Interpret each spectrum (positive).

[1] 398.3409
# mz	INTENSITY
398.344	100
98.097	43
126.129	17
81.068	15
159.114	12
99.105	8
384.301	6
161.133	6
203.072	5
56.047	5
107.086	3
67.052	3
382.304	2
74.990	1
[M+H]+ of C27H43NO; a weak lead is Solanidine, CC1CCC2C(C)C3C(CC4C5CC=C6CC(O)CCC6(C)C5CCC43C)N2C1 or something close to it. Class: Steroids and steroid derivatives. Estimated probability 0.62. Retention time: 1.9 min.
Structure candidates for C27H43NO [M+H]+, most likely first: Solanidine, CC1CCC2C(C)C3C(CC4C5CC=C6CC(O)CCC6(C)C5CCC43C)N2C1, p=46% | CC1CCC2C(C)C3(C)C4CCC5C(CC=C6CC(O)CCC65C)C4CC3N2C1, p=7% | CC1CCC2C(C)C3CCC4C5CC=C6CC(O)CCC6(C)C5CCC34CN2C1, p=6% | Veralinine, CC1CCC(C(C)C2(C)CCC3C2=CCC2C3CC=C3CC(O)CCC32C)NC1, p=5% | CC1CCC2C(C)C3CCC4C(CC5C4CC=C4CC(O)CCC45C)C3CN2C1, p=4% | none of these, p=32%
Annotated peaks: 67.052: C5H7+ | 81.068: C6H9+ | 98.097: C6H12N+ | 107.086: C8H11+ | 161.133: C12H17+ | 398.344: precursor

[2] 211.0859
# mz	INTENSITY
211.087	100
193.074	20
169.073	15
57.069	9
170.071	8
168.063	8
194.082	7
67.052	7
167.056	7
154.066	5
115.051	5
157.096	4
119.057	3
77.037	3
Likely formula C13H10N2O ([M+H]+, ion C13H11N2O+). Retention time: 1.9 min.

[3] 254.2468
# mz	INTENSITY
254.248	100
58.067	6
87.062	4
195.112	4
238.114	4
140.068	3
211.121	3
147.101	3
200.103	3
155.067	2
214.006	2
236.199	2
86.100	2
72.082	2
Composition C16H32NO+; not identified further. This scan alone may not settle the call. Retention time: 2.1 min.

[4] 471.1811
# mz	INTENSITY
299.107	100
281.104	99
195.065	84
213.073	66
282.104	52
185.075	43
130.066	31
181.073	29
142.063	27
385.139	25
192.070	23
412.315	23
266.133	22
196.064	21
[M+Na]+ of C20H32O11, probably CC(O)CC(=O)OC(C)CC(=O)OC(C)CC(=O)OC(C)CC(=O)OC(C)CC(=O)O. Class: Carboxylic acids and derivatives. This scan alone may not settle the call. Estimated probability 0.73. Retention time: 1.7 min.
Structure candidates for C20H32O11 [M+Na]+, most likely first: CC(O)CC(=O)OC(C)CC(=O)OC(C)CC(=O)OC(C)CC(=O)OC(C)CC(=O)O, p=73% | none of these, p=27%
Annotated peaks: 195.065: C10H11O4+ | 213.073: C8H14NaO5+ | 299.107: C12H20NaO7+

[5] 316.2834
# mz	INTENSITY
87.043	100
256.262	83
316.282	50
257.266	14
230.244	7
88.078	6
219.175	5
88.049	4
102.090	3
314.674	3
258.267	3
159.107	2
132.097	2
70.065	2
[M+H]+ of C18H37NO3; a weak lead is 2-[dodecyl(2-hydroxyethyl)amino]ethyl acetate, CCCCCCCCCCCCN(CCO)CCOC(C)=O or something close to it. Estimated probability 0.57. Retention time: 2.1 min.
Structure candidates for C18H37NO3 [M+H]+, most likely first: 2-[dodecyl(2-hydroxyethyl)amino]ethyl acetate, CCCCCCCCCCCCN(CCO)CCOC(C)=O, p=57% | none of these, p=43%
Annotated peaks: 87.043: C4H7O2+ | 256.262: C16H34NO+ (C2H4O2 lost) | 316.282: precursor

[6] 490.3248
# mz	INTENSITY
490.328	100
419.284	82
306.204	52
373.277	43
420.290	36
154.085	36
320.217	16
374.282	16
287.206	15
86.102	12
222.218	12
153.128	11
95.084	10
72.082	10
Likely formula C25H45N3O5 ([M+Na]+, ion C25H45N3NaO5+). This scan alone may not settle the call. Estimated probability 0.72. Retention time: 2.3 min.
Annotated peaks: 72.082: C4H10N+ | 153.128: C10H17O+ | 222.218: C13H29NNa+ | 287.206: C16H28N2NaO+ | 419.284: C22H40N2NaO4+ (C3H5NO lost) | 490.328: precursor

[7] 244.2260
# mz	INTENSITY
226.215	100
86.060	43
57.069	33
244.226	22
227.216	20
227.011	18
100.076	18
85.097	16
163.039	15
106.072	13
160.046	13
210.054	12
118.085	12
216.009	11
Likely formula C14H29NO2 ([M+H]+, ion C14H30NO2+). Estimated probability 0.80. Retention time: 1.7 min.
Structure candidates for C14H29NO2 [M+H]+, most likely first: 3-dehydrotetradecasphinganine, CCCCCCCCCCCC(=O)C(N)CO, p=10% | CCCCCCC(O)CCCN1CCOCC1 (in silico), p=4% | none of these, p=86%
Annotated peaks: 57.069: C4H9+ | 86.060: C4H8NO+ | 100.076: C5H10NO+ | 118.085: C5H12NO2+ | 226.215: C14H28NO+ (H2O lost) | 244.226: precursor

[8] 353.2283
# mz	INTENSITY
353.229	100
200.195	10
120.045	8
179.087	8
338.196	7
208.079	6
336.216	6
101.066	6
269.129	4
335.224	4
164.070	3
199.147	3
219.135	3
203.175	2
Best ion formula, uncertain: C18H34NaO5+. This scan alone may not settle the call. Retention time: 1.9 min.

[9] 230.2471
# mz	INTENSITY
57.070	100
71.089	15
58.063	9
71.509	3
Composition C14H32NO+; not identified further. Estimated probability 0.97. Retention time: 2.0 min.
Annotated peaks: 57.070: C4H9+

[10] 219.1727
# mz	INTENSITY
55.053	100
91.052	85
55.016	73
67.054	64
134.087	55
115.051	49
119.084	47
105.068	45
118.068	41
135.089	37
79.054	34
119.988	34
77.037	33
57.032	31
Best ion formula, uncertain: C15H23O+. Much of the strong signal is not assigned to this ion. Retention time: 1.6 min.

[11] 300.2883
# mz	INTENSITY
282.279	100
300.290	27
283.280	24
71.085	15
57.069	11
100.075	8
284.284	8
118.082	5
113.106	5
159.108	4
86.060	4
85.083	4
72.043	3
A weak lead: SPB 18:1;O2, C18H37NO2, [M+H]+. Estimated probability 0.56. Retention time: 2.3 min.
Annotated peaks: 57.069: C4H9+ | 71.085: C5H11+ | 100.075: C5H10NO+ | 282.279: C18H36NO+ (H2O lost) | 300.290: precursor

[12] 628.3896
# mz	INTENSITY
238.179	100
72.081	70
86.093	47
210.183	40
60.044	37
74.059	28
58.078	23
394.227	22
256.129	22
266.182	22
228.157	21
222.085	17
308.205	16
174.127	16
Best ion formula, uncertain: C30H54N5O9+. This scan alone may not settle the call. Estimated probability 0.73. Retention time: 2.1 min.
Structure candidates for C30H53N5O9 [M+H]+, most likely first: Stephensiolide C, CCCCCCCCCC(=O)NC1C(=O)NC(CO)C(=O)NC(CO)C(=O)NC(C(C)C)C(=O)NC(C(C)C)C(=O)OC1C, p=24% | none of these, p=76%
Annotated peaks: 60.044: C2H6NO+ | 72.081: C4H10N+ | 74.059: C3H8NO+ | 174.127: C12H16N+ | 222.085: C10H12N3O3+ | 228.157: C12H22NO3+ | 238.179: C14H24NO2+ | 256.129: C11H18N3O4+ | 266.182: C9H24N5O4+ | 394.227: C15H32N5O7+

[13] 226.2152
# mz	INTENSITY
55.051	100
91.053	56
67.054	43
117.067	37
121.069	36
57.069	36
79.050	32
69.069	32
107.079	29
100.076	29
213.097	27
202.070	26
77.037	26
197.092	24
Best ion formula, uncertain: C14H28NO+. Much of the strong signal is not assigned to this ion. Retention time: 1.8 min.

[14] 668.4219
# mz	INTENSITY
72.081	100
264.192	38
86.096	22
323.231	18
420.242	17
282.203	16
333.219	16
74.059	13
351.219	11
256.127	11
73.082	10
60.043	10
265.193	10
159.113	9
Best ion formula, uncertain: C33H58N5O9+. This scan alone may not settle the call. Estimated probability 0.79. Retention time: 2.3 min.
Structure candidates for C33H57N5O9 [M+H]+, most likely first: Stephensiolide F, CCCCCCC=CCCCC(=O)NC1C(=O)NC(CO)C(=O)NC(CO)C(=O)NC(C(C)C)C(=O)NC(C(C)CC)C(=O)OC1C, p=28% | none of these, p=72%
Annotated peaks: 72.081: C4H10N+ | 86.096: C5H12N+ | 159.113: C7H15N2O2+ | 420.242: C17H34N5O7+

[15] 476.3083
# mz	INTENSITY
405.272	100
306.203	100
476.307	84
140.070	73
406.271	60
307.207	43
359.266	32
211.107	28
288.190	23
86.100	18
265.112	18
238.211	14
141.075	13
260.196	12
Likely formula C24H43N3O5 ([M+Na]+, ion C24H43N3NaO5+). This scan alone may not settle the call. Estimated probability 0.71. Retention time: 2.2 min.
Annotated peaks: 140.070: C7H10NO2+ | 406.271: C22H36N3O4+ (C2H7NaO lost) | 476.307: precursor

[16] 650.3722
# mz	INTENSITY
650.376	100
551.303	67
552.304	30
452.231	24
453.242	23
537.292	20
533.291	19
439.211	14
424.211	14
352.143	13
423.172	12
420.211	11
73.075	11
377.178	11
Likely formula C30H53N5O9 ([M+Na]+, ion C30H53N5NaO9+). This scan alone may not settle the call. Estimated probability 0.91. Retention time: 2.1 min.
Annotated peaks: 73.075: C3H9N2+ | 439.211: C18H32N4NaO7+ | 453.242: C22H38NaO8+ | 650.376: precursor

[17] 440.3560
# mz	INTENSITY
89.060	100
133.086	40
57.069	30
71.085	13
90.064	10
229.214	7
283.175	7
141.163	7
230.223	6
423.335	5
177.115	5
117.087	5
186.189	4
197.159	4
[M+NH4]+ of C22H46O7; a weak lead is CCCCCCCCCCOCCOCCOCCOCCOCCOCCO or something close to it. Class: Organooxygen compounds. Estimated probability 0.60. Retention time: 2.4 min.
Structure candidates for C22H46O7 [M+NH4]+, most likely first: CCCCCCCCCCOCCOCCOCCOCCOCCOCCO, p=60% | CC(C)CCCCCCCOCCOCCOCCOCCOCCOCCO, p=6% | none of these, p=34%
Annotated peaks: 57.069: C4H9+ | 71.085: C5H11+ | 89.060: C4H9O2+ | 133.086: C6H13O3+ | 141.163: C10H21+ | 229.214: C14H29O2+ | 283.175: C12H27O7+

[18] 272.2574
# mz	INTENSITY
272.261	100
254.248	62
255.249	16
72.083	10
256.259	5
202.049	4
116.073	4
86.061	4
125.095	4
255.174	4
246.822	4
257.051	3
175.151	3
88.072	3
Neutral losses: H2O to 254.248. Candidate ion formulas, none certain: C16H34NO2+ 0.81. Top candidate: [M+H]+ of C16H33NO2. Assuming C16H34NO2+: main product ions: 254.248 C16H32NO+, 125.095 C8H13O+, 86.061 C4H8NO+. Retention time: 2.0 min.

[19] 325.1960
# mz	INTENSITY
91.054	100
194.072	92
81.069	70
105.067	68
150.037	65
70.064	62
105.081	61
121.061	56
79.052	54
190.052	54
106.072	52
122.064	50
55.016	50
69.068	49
Low-mass fragments fit 70.064 C4H8N+, 69.068 C5H9+, 55.016 C3H3O+. Commonly read as 70.064 (proline immonium), though other structures fit. Retention time: 1.6 min.

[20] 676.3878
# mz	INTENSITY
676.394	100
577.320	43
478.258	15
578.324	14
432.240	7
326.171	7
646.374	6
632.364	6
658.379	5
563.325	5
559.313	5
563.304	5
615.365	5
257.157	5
Best ion formula, uncertain: C32H55N5NaO9+. Another ion of the same compound would help confirm this. Estimated probability 0.71. Retention time: 2.2 min.
Annotated peaks: 257.157: C9H22N4NaO3+ | 646.374: C31H53N5NaO8+ (CH2O lost) | 658.379: C32H53N5NaO8+ (H2O lost) | 676.394: precursor

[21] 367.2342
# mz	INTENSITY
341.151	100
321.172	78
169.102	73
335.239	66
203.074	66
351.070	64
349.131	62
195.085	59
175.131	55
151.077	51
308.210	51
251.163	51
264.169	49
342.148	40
Best ion formula, uncertain: C23H31N2O2+. This scan alone may not settle the call. Retention time: 1.6 min.

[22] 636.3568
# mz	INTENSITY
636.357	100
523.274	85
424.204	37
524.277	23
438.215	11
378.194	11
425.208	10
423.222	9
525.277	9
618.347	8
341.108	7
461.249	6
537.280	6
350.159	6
Likely formula C29H51N5O9 ([M+Na]+, ion C29H51N5NaO9+). Another ion of the same compound would help confirm this. Estimated probability 0.75. Retention time: 2.0 min.
Annotated peaks: 618.347: C29H49N5NaO8+ (H2O lost) | 636.357: precursor

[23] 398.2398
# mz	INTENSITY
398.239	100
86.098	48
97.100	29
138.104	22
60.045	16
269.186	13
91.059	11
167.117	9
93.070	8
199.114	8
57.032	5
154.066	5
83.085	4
Best ion formula, uncertain: C21H33N3NaO3+. Another ion of the same compound would help confirm this. Estimated probability 0.69. Retention time: 2.1 min.
Annotated peaks: 60.045: C2H6NO+ | 83.085: C6H11+ | 93.070: C7H9+ | 97.100: C7H13+ | 154.066: C11H8N+ | 398.239: precursor

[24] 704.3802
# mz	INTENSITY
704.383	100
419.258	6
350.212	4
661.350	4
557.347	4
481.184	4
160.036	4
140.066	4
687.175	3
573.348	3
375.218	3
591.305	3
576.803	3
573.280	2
Candidate ion formulas, none certain: C44H51FN3O4+ 0.88. Top candidate: [M+H]+ of C44H50FN3O4. Assuming C44H51FN3O4+: fragments: 573.280 C39H38FO3+, 481.184 C31H26FO4+, 160.036 C4H6N3O4+. Retention time: 1.9 min.

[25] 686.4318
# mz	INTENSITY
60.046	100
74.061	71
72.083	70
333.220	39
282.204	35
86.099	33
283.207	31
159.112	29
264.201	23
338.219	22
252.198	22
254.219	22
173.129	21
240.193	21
Best ion formula, uncertain: C32H64NO14+. Another ion of the same compound would help confirm this. Estimated probability 0.58. Retention time: 2.0 min.
Annotated peaks: 240.193: C14H26NO2+ | 282.204: C16H28NO3+ | 283.207: C20H27O+ | 333.220: C24H29O+ | 338.219: C15H32NO7+

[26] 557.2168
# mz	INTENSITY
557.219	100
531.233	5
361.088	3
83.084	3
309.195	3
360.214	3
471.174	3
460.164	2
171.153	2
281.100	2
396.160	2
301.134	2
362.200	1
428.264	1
Composition C24H38NaO13+; not identified further. This scan alone may not settle the call. Retention time: 1.8 min.

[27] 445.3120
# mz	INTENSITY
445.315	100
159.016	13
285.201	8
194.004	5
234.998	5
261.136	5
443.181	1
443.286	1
Composition C22H46NaO7+; not identified further. Another ion of the same compound would help confirm this. Retention time: 2.4 min.

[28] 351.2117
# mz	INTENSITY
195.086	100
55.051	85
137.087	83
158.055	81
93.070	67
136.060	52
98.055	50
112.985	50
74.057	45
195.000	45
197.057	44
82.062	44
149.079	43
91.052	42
Low-mass fragments fit 93.070 C7H9+. Retention time: 1.8 min.

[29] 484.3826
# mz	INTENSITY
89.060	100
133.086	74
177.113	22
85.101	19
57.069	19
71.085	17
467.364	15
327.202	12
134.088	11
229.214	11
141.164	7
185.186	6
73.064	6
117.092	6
[M+NH4]+ of C24H50O8; a weak lead is CCCCCCCCCCOCCOCCOCCOCCOCCOCCOCCO or something close to it. Estimated probability 0.66. Retention time: 2.3 min.
Structure candidates for C24H50O8 [M+NH4]+, most likely first: CCCCCCCCCCOCCOCCOCCOCCOCCOCCOCCO, p=66% | none of these, p=34%
Annotated peaks: 57.069: C4H9+ | 71.085: C5H11+ | 73.064: C4H9O+ | 85.101: C6H13+ | 89.060: C4H9O2+ | 117.092: C6H13O2+ | 133.086: C6H13O3+ | 141.164: C10H21+ | 177.113: C8H17O4+ | 229.214: C14H29O2+ | 327.202: C14H31O8+

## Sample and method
Organism: Antarctic bacteria
Instrument: Agilent QTOF
Preparation in this study: In situ ethyl acetate extraction of 7-day cultures at 15 °C, dried, resuspended in methanol; 1 µL on Zorbax C8 RRHD column, water/acetonitrile gradient, Agilent QTOF MS/MS at 20 eV.
Medium: M1
Treatment: untreated control
Dataset: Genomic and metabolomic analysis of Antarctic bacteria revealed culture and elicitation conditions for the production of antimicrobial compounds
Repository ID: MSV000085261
